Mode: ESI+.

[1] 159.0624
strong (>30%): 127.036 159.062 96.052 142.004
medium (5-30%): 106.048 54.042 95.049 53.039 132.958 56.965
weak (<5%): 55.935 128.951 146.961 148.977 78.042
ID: Precursor loses CH4O to 127.036. Elutes at 33 s.

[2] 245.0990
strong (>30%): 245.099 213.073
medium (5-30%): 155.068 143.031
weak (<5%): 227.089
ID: Precursor loses CH4O to 213.073. Main product ions: 213.073 C8H14NaO5+, 155.068 C6H12NaO3+. Ion C9H18NaO6+, likely [M+Na]+ of C9H18O6; structure open. Confidence 0.79. Elutes at 36 s.
Chance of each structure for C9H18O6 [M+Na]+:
  0.15 COC1OC(CO)C(O)C(OC)C1OC
  0.85 other

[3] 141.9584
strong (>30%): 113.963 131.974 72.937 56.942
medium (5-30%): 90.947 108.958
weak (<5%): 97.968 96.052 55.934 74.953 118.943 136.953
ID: Reads as inorganic or metal-containing ion. Confidence 0.80. Elutes at 59 s.

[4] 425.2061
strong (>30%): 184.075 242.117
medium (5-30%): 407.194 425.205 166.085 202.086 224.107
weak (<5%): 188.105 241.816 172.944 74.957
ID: Precursor loses H2O to 407.194. Formula candidates: C24H29N2O5+ (83% of fragment height). If right, neutral C24H28N2O5, [M+H]+. Assuming C24H29N2O5+: peaks explained: 242.117 C15H16NO2+, 184.075 C12H10NO+. Elutes at 193 s.

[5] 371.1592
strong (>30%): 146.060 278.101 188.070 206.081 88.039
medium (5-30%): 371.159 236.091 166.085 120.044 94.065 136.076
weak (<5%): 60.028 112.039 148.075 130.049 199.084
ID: Assigned ions: 278.101 C14H16NO5+, 188.070 C11H10NO2+, 146.060 C9H8NO+. Ion formula probably C20H23N2O5+. Confidence 0.73. Elutes at 203 s.

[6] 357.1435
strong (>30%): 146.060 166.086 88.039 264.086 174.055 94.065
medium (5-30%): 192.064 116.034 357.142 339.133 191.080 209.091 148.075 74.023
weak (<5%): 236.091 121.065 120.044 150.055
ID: Precursor loses H2O to 339.133. Main product ions: 264.086 C13H14NO5+, 166.086 C9H12NO2+, 146.060 C9H8NO+, 88.039 C3H6NO2+. Ion C19H21N2O5+, likely [M+H]+ of C19H20N2O5; structure open. Confidence 0.80. Elutes at 219 s.

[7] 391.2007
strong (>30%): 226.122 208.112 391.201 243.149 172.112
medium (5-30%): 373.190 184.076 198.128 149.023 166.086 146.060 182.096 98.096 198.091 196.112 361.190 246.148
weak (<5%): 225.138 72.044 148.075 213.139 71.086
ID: Precursor loses H2O to 373.190. Assigned ions: 243.149 C15H19N2O+, 226.122 C15H16NO+, 208.112 C15H14N+. Ion formula probably C24H27N2O3+. Confidence 0.51. Elutes at 234 s.

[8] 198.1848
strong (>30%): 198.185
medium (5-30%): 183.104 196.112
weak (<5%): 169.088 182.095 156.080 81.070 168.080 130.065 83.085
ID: Ion formula probably C12H24NO+. Elutes at 248 s.

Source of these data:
Organism: Aspergillus sp.
MS platform: LTQ Orbitrap XL
Sample metadata: genome: JAGMTT000000000; strain: MEXU 27854
Dataset: Acapulco Bay Aspergillus sp ACA9 for publication
